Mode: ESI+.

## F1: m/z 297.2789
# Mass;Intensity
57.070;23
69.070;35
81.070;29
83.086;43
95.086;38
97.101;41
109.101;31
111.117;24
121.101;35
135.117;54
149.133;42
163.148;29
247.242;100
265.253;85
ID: C19H37O2+; most likely C19H36O2 as [M+H]+. No structure assigned. Confidence 0.83. Eluted at 1627 s.
Peak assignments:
  265.253 = C18H33O+ (loss of CH4O)
  247.242 = C18H31+ (loss of CH6O2)
  163.148 = C12H19+
  149.133 = C11H17+
  135.117 = C10H15+
  121.101 = C9H13+
  111.117 = C8H15+
  109.101 = C8H13+
  97.101 = C7H13+
  95.086 = C7H11+
  83.086 = C6H11+
  81.070 = C6H9+
  69.070 = C5H9+
  57.070 = C4H9+

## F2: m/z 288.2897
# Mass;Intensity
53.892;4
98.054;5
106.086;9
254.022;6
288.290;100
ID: The ion is C17H38NO2+. Eluted at 1622 s.

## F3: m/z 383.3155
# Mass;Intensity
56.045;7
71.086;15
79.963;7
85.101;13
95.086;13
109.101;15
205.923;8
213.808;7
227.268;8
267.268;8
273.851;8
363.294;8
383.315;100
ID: Tentative composition C23H43O4+. Eluted at 1691 s.
Peak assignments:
  383.315 = C23H43O4+ (precursor)
  267.268 = C18H35O+
  109.101 = C8H13+
  95.086 = C7H11+
  85.101 = C6H13+
  71.086 = C5H11+

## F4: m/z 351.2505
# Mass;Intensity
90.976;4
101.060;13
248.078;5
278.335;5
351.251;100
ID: Tentative composition C19H36NaO4+. Another ion of the same compound would help confirm this. Eluted at 1526 s.

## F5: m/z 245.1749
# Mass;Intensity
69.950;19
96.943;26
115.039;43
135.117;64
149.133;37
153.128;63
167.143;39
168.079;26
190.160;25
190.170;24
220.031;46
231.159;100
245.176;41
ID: Tentative composition C13H25O4+. Confidence 0.63. Eluted at 1517 s.
Peak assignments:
  245.176 = C13H25O4+ (precursor)
  231.159 = C12H23O4+ (loss of CH2)
  167.143 = C11H19O+ (loss of C2H6O3)
  153.128 = C10H17O+ (loss of C3H8O3)
  149.133 = C11H17+ (loss of C2H8O4)
  135.117 = C10H15+
  115.039 = C5H7O3+

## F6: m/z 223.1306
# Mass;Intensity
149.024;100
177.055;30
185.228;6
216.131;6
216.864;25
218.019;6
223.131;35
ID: The ion is C11H20NaO3+. Another ion of the same compound would help confirm this. Some main peaks are unassigned, so the spectrum may be mixed. Eluted at 1527 s.

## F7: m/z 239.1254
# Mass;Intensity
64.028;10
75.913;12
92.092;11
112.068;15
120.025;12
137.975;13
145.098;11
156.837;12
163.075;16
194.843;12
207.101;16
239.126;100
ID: The ion is C11H20NaO4+. Another ion of the same compound would help confirm this. Eluted at 1519 s.

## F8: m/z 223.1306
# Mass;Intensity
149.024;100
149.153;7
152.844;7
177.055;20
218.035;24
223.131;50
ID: The ion is C11H20NaO3+. Another ion of the same compound would help confirm this. Some main peaks are unassigned, so the spectrum may be mixed. Eluted at 1613 s.

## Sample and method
Source given for the study: environmental samples
Sample metadata: method: laboratory 24; extract: PPL solid-phase extraction; material: marine dissolved organic matter, PPL extract
Study: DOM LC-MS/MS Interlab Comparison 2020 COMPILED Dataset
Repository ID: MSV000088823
